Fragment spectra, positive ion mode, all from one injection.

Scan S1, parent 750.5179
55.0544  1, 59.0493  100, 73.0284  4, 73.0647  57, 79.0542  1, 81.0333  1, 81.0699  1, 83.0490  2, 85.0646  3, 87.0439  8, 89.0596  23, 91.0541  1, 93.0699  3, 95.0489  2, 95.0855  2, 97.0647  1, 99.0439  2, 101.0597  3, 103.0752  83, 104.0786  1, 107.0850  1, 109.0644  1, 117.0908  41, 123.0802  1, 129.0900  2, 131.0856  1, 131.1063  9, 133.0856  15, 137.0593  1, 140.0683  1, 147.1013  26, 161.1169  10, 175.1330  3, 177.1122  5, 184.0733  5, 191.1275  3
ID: Small ions: 161.1169 C8H17O3+, 147.1013 C7H15O3+, 133.0856 C6H13O3+, 131.1063 C7H15O2+, 117.0908 C6H13O2+, 103.0752 C5H11O2+, 89.0596 C4H9O2+, 87.0439 C4H7O2+, 73.0647 C4H9O+, 59.0493 C3H7O+. Possible markers: 89.0596 (polyethylene glycol unit). It comes off at 306 s.

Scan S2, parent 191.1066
81.0698  6 [C6H9+], 91.0541  5 [C7H7+], 93.0697  9 [C7H9+ loss of C5H6O2], 95.0490  5 [C6H7O+ loss of C6H8O], 97.0648  4 [C6H9O+ loss of C6H6O], 105.0697  13 [C8H9+ loss of C4H6O2], 105.9627  5, 107.0854  15 [C8H11+ loss of C4H4O2], 109.0648  10 [C7H9O+ loss of C5H6O], 116.9660  24, 119.0855  11 [C9H11+ loss of C3H4O2], 121.0645  5 [C8H9O+ loss of C4H6O], 121.1011  12 [C9H13+ loss of C3H2O2], 128.0189  6, 131.0491  4 [C9H7O+ loss of C3H8O], 131.0854  20 [C10H11+ loss of C2H4O2], 133.1010  40 [C10H13+ loss of C2H2O2], 135.0803  8 [C9H11O+ loss of C3H4O], 135.1168  8 [C10H15+ loss of C2O2], 139.9820  51, 140.0295  10, 145.1010  33 [C11H13+ loss of CH2O2], 147.1166  12 [C11H15+ loss of CO2], 149.0959  16 [C10H13O+ loss of C2H2O], 149.1323  6, 150.0141  5, 150.0265  5, 154.9690  6, 163.0755  5 [C10H11O2+ loss of C2H4], 163.1115  37 [C11H15O+ loss of CO], 167.9768  100, 168.0243  19, 168.9774  9, 173.0959  20 [C12H13O+ loss of H2O], 173.1321  18, 191.1064  68 [precursor]
ID: Composition C12H15O2+; not identified further. Possibly formed in the source. (p = 1.00). It comes off at 225 s.

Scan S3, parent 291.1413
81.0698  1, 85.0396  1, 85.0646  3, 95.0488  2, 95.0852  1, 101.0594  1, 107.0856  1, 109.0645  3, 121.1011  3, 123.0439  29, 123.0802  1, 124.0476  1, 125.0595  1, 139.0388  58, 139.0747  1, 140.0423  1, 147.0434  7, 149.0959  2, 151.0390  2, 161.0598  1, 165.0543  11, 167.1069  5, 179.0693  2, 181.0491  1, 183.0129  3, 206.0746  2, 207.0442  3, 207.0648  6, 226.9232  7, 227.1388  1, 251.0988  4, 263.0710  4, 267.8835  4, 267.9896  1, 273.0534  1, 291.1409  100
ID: Small ions: 167.1069 C10H15O2+, 123.0439 C7H7O2+. It comes off at 37 s.

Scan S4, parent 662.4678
59.0493  100 [C3H7O+], 73.0284  3, 73.0647  59 [C4H9O+], 81.0698  2, 83.0489  2, 83.0854  2, 85.0646  3, 87.0440  6 [C4H7O2+], 87.0803  2, 89.0596  21 [C4H9O2+], 95.0490  2, 95.0856  2, 97.1013  2, 99.0440  1, 101.0596  4, 103.0752  82 [C5H11O2+], 104.0783  3, 117.0908  54 [C6H13O2+], 118.0938  1, 125.0961  3, 127.0752  2, 129.0909  3, 131.1065  8 [C7H15O2+], 133.0858  10 [C6H13O3+], 140.0678  3, 143.1066  1, 147.1014  23 [C7H15O3+], 161.1169  17 [C8H17O3+], 173.0804  2, 175.1325  4 [C9H19O3+], 177.1120  3, 189.1118  2, 191.1274  3, 205.1432  2, 227.1272  3, 662.4672  15 [precursor]
ID: Best ion formula, uncertain: C31H68NO13+. Likely class: Organooxygen compounds. (p = 0.81). It comes off at 303 s.
Candidates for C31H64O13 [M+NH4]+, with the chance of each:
  CCCCCCOCCOCCOCCOCCOCCOCCOCCOCCOCCOCCOCCOCCOC, p=0.49
  none of these, p=0.51

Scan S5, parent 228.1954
55.0545  14 [C4H7+], 67.0543  20 [C5H7+], 69.0699  21 [C5H9+], 71.0491  9 [C4H7O+], 81.0698  36 [C6H9+], 83.0854  43 [C6H11+], 93.0698  12 [C7H9+], 95.0854  83 [C7H11+], 97.0648  10 [C6H9O+], 97.1011  31 [C7H13+], 100.1120  25 [C6H14N+], 109.1011  70 [C8H13+], 111.0804  14 [C7H11O+], 116.9515  30, 117.9593  24, 118.9673  18, 119.0855  16 [C9H11+], 119.9750  41, 123.0802  9 [C8H11O+], 133.1010  20 [C10H13+ loss of C3H13NO2], 134.9621  26, 137.0959  10, 141.9831  22, 142.9910  31, 145.9539  16, 147.1168  14 [C11H15+ loss of C2H11NO2], 149.1322  9 [C11H17+ loss of C2H9NO2], 151.1481  11 [C11H19+ loss of C2H7NO2], 157.9779  9, 163.9646  100, 175.1478  76 [C13H19+ loss of 2 H2O + NH3], 181.9751  14, 186.9807  82, 193.1586  38 [C13H21O+ loss of H2O + NH3], 211.1690  14 [C13H23O2+ loss of NH3], 228.1968  20 [precursor]
ID: Composition C13H26NO2+; not identified further. (p = 0.99). It comes off at 449 s.

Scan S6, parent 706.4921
55.0545  1, 59.0493  100 [C3H7O+], 60.0527  2, 67.0543  1, 73.0284  3, 73.0647  49 [C4H9O+], 81.0333  2, 81.0699  1, 83.0490  2, 85.0647  2, 87.0440  7 [C4H7O2+], 87.0801  2, 89.0596  19 [C4H9O2+], 95.0489  2, 95.0854  1, 101.0596  3, 103.0752  82 [C5H11O2+], 104.0786  2, 107.0854  2, 109.0647  1, 117.0909  49 [C6H13O2+], 118.0942  2, 125.0960  2, 129.0906  2, 131.1065  6 [C7H15O2+], 133.0858  12 [C6H13O3+], 147.1014  23 [C7H15O3+], 148.1047  1, 161.1169  16 [C8H17O3+], 165.1116  1, 175.1326  4, 177.1118  3, 184.0736  2, 191.1270  3, 227.1271  1, 706.4904  12 [precursor]
ID: Best ion formula, uncertain: C33H72NO14+. (p = 0.53). It comes off at 304 s.
Candidates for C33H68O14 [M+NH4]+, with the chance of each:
  CCCCCCOCCOCCOCCOCCOCCOCCOCCOCCOCCOCCOCCOCCOCCOC (in silico), p=0.12
  none of these, p=0.88

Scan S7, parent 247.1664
69.0699  2, 81.0697  2, 89.0234  1, 93.0698  1, 95.0490  2, 95.0854  3, 97.0649  2, 99.0803  2, 105.0334  16, 105.0697  1, 107.0855  3, 109.0645  1, 109.1011  2, 119.0854  2, 121.1012  2, 124.0868  100 [C6H10N3+], 125.0893  2, 131.0855  2, 133.1012  2, 135.1166  2, 145.1012  2, 147.1165  2, 148.0865  3, 149.1327  2, 159.1169  2, 161.1322  2, 165.1131  2, 173.1323  2, 187.1478  2, 189.1128  2, 201.1633  2, 205.1218  1, 206.1401  2, 229.1586  1, 229.1951  5, 247.1678  11 [precursor]
ID: Composition C12H19N6+; not identified further. A better scan would help confirm this. (p = 0.94). It comes off at 365 s.

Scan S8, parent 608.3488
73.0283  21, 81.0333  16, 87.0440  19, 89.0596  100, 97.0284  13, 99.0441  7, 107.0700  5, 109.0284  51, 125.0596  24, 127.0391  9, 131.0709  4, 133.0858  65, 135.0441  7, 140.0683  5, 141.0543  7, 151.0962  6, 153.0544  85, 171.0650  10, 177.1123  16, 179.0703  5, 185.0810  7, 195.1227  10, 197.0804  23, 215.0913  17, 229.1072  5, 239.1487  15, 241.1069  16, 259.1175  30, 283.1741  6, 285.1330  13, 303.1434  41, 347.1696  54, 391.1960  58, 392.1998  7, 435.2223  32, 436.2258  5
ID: Small ions: 171.0650 C8H11O4+, 153.0544 C8H9O3+, 151.0962 C6H15O4+, 141.0543 C7H9O3+, 133.0858 C6H13O3+, 127.0391 C6H7O3+, 125.0596 C7H9O2+, 109.0284 C6H5O2+, 99.0441 C5H7O2+, 97.0284 C5H5O2+, 89.0596 C4H9O2+, 87.0440 C4H7O2+, 81.0333 C5H5O+, 73.0283 C3H5O2+. Possible markers: 133.0858 (polyethylene glycol unit), 89.0596 (polyethylene glycol unit). It comes off at 175 s.

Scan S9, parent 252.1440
59.0494  3, 69.0336  4, 72.0807  3, 73.0284  4 [C3H5O2+], 84.0444  4, 85.0283  6 [C4H5O2+], 90.0550  7 [C3H8NO2+], 97.0283  14 [C5H5O2+], 99.0440  5 [C5H7O2+], 102.0549  13 [C4H8NO2+], 102.0913  6 [C5H12NO+], 110.0713  4, 113.1071  4, 114.0912  10 [C6H12NO+], 115.0386  3, 117.0547  3, 127.0388  7 [C6H7O3+], 136.0618  42, 144.0654  17, 145.0498  3, 150.0637  12, 156.1017  3, 162.0759  19 [C6H12NO4+ loss of C4H10O2], 168.0650  3, 188.0918  7 [C8H14NO4+ loss of C2H8O2], 191.0388  3, 198.1124  3, 200.0442  4, 209.0499  3, 216.0877  20, 216.1227  48 [C10H18NO4+ loss of 2 H2O], 217.1261  3, 234.0976  39, 234.1333  100 [C10H20NO5+ loss of H2O], 235.1375  6, 252.1440  60 [precursor]
ID: Likely formula C10H21NO6 ([M+H]+, ion C10H22NO6+). (p = 0.81). It comes off at 20 s.
Candidates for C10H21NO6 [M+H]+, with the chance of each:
  N-butyl-2,3,4,5,6-pentahydroxyhexanamide, CCCCNC(=O)C(O)C(O)C(O)C(O)CO, p=0.34
  N-butan-2-yl-2,3,4,5,6-pentahydroxyhexanamide, CCC(C)NC(=O)C(O)C(O)C(O)C(O)CO, p=0.03
  none of these, p=0.63

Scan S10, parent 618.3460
55.0545  12 [C4H7+], 57.0701  9 [C4H9+], 59.0494  4 [C3H7O+], 71.0855  10 [C5H11+], 73.0647  7 [C4H9O+], 83.0492  3, 83.0853  3, 85.1011  9 [C6H13+], 87.0439  4 [C4H7O2+], 89.0596  41 [C4H9O2+], 90.0629  5, 95.0854  3, 101.0596  15 [C5H9O2+], 107.0854  4 [C8H11+], 111.0439  36 [C6H7O2+], 117.0907  4 [C6H13O2+], 125.0957  4, 129.0544  51 [C6H9O3+], 133.0858  22 [C6H13O3+], 134.0891  6, 147.0650  33 [C6H11O4+], 177.1121  8 [C8H17O4+], 183.1013  31 [C10H15O3+], 201.1118  100 [C10H17O4+], 202.1149  5, 227.1267  4, 255.1583  11 [C14H23O4+], 311.1470  3, 329.1588  12 [C16H25O7+], 383.2053  5 [C20H31O7+], 401.2162  25 [C20H33O8+], 402.2195  4, 529.2649  7 [C26H41O11+ loss of C4H11NO], 600.4400  3, 601.3215  17 [C30H49O12+ loss of NH3], 602.3225  4
ID: Likely (AA-BD)3 cyclic, O=C1CCCCC(=O)OCCCCOC(=O)CCCCC(=O)OCCCCOC(=O)CCCCC(=O)OCCCCO1 (C30H48O12, [M+NH4]+). (p = 0.77). It comes off at 390 s.
Candidates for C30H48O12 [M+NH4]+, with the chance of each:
  (AA-BD)3 cyclic, O=C1CCCCC(=O)OCCCCOC(=O)CCCCC(=O)OCCCCOC(=O)CCCCC(=O)OCCCCO1, p=0.77
  none of these, p=0.23

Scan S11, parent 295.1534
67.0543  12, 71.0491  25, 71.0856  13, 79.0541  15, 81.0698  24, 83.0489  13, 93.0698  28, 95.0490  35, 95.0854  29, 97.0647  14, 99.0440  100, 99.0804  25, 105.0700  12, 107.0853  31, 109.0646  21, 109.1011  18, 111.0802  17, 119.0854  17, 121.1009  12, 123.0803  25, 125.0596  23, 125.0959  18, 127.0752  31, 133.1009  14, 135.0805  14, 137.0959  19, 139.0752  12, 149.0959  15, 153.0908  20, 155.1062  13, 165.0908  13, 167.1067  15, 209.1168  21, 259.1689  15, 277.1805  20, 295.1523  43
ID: Precursor loses C6H10O4 to 149.0959, C6H10O5 to 133.1009. Ranked ion formulas (unconfirmed): C16H23O5+, score 0.83. If right, neutral C16H22O5, [M+H]+. Assuming C16H23O5+: fragment formulas: 209.1168 C12H17O3+, 167.1067 C10H15O2+, 165.0908 C10H13O2+, 155.1062 C9H15O2+, 153.0908 C9H13O2+, 149.0959 C10H13O+, 139.0752 C8H11O2+, 137.0959 C9H13O+, 135.0805 C9H11O+, 133.1009 C10H13+, 127.0752 C7H11O2+, 125.0959 C8H13O+, 125.0596 C7H9O2+, 123.0803 C8H11O+, 121.1009 C9H13+, 119.0854 C9H11+, 111.0802 C7H11O+, 109.1011 C8H13+, 109.0646 C7H9O+, 107.0853 C8H11+, 105.0700 C8H9+, 99.0804 C6H11O+, 99.0440 C5H7O2+, 97.0647 C6H9O+, 95.0854 C7H11+, 95.0490 C6H7O+, 93.0698 C7H9+, 83.0489 C5H7O+, 81.0698 C6H9+, 79.0541 C6H7+, 71.0856 C5H11+, 71.0491 C4H7O+, 67.0543 C5H7+. It comes off at 271 s.

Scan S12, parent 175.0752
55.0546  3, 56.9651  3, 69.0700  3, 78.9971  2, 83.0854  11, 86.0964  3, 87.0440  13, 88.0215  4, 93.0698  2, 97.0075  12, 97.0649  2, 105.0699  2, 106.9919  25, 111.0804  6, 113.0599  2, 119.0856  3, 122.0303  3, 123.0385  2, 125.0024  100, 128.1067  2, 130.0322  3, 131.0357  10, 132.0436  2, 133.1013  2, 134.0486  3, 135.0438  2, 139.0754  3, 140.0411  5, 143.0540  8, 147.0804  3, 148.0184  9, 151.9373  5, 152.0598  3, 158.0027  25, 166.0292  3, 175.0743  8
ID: Best ion formula, uncertain: C11H11O2+. Possibly formed in the source. Some main peaks are unassigned, so the spectrum may be mixed. It comes off at 137 s.

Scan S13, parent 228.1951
55.0545  17 [C4H7+], 57.0701  17 [C4H9+], 67.0543  28 [C5H7+], 69.0698  17 [C5H9+], 71.0491  15 [C4H7O+], 71.0855  14 [C5H11+], 81.0698  47 [C6H9+], 83.0854  47 [C6H11+], 93.0698  19 [C7H9+], 95.0854  90 [C7H11+], 97.0647  15 [C6H9O+], 97.1011  38 [C7H13+], 100.1120  35 [C6H14N+], 105.0334  54, 107.0855  14 [C8H11+], 109.1011  76 [C8H13+], 111.0803  13 [C7H11O+], 119.0854  17 [C9H11+], 121.1011  11 [C9H13+], 123.0803  16 [C8H11O+], 125.0960  21 [C8H13O+], 127.1116  11 [C8H15O+], 133.1011  23 [C10H13+ loss of C3H13NO2], 137.0959  11, 147.1164  15 [C11H15+ loss of C2H11NO2], 151.0388  100, 151.1118  14 [C10H15O+ loss of C3H11NO], 151.1481  13 [C11H19+ loss of C2H7NO2], 163.9405  13, 163.9646  19, 175.1479  67 [C13H19+ loss of 2 H2O + NH3], 181.9505  12, 186.9561  12, 186.9809  14, 193.1584  32 [C13H21O+ loss of H2O + NH3], 228.1973  20 [precursor]
ID: Composition C13H26NO2+; not identified further. (p = 0.98). It comes off at 367 s.

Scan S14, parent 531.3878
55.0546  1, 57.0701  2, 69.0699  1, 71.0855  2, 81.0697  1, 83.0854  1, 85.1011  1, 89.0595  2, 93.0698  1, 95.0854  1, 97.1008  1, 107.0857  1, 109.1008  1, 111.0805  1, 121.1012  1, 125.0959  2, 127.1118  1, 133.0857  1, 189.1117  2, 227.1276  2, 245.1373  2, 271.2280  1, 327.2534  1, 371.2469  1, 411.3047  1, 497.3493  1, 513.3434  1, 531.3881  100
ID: Ranked ion formulas (unconfirmed): C29H55O8+, score 0.65. If right, neutral C29H54O8, [M+H]+. Assuming C29H55O8+: assigned ions: 327.2534 C19H35O4+, 245.1373 C12H21O5+, 227.1276 C12H19O4+, 189.1117 C9H17O4+, 127.1118 C8H15O+, 125.0959 C8H13O+, 121.1012 C9H13+, 111.0805 C7H11O+, 109.1008 C8H13+, 107.0857 C8H11+, 97.1008 C7H13+, 95.0854 C7H11+, 93.0698 C7H9+, 85.1011 C6H13+, 83.0854 C6H11+, 81.0697 C6H9+, 71.0855 C5H11+, 69.0699 C5H9+, 57.0701 C4H9+, 55.0546 C4H7+. It comes off at 423 s.

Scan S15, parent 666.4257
59.0493  86 [C3H7O+], 60.0526  2, 73.0283  2, 73.0648  5 [C4H9O+], 74.0962  1, 87.0440  14 [C4H7O2+], 89.0596  100 [C4H9O2+], 90.0631  2, 103.0752  99 [C5H11O2+], 104.0789  2, 107.0703  3, 117.0908  6 [C6H13O2+], 130.0862  3, 131.0702  4 [C6H11O3+], 133.0858  62 [C6H13O3+], 134.0893  2, 140.0680  31, 147.1013  38 [C7H15O3+], 148.1045  1, 161.1168  1, 175.0963  2, 177.1119  21 [C8H17O4+], 181.0485  2, 191.1273  2, 219.1220  1, 221.1373  3, 239.1479  1, 283.1752  2, 309.1900  1, 327.2017  1, 649.4003  6 [C29H61O15+ loss of NH3], 666.4281  8 [precursor]
ID: Tentatively COCCOCCOCCOCCOCCOCCOCCOCCOCCOCCOCCOCCOCCOCCO (C29H60O15, [M+NH4]+). Likely class: Organooxygen compounds. (p = 0.70). It comes off at 219 s.
Candidates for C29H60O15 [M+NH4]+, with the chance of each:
  COCCOCCOCCOCCOCCOCCOCCOCCOCCOCCOCCOCCOCCOCCO, p=0.70
  none of these, p=0.30

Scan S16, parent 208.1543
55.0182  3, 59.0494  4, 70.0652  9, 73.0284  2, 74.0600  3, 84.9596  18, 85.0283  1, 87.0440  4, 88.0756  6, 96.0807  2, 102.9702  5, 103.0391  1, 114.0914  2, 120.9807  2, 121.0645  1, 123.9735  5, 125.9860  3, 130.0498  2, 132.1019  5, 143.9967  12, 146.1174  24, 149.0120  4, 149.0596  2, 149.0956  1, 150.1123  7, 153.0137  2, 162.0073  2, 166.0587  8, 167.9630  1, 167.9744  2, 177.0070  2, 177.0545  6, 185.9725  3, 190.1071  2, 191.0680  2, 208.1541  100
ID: Best ion formula, uncertain: C9H22NO4+. It comes off at 19 s.

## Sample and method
Source given for the study: built environment
Acquired on: Q Exactive
Material: metal surface swab
Surface location: elevator_callButton
Method: C18 positive ESI Q Exactive Plus
Extract: 50% ethanol
Setting: office building
Title: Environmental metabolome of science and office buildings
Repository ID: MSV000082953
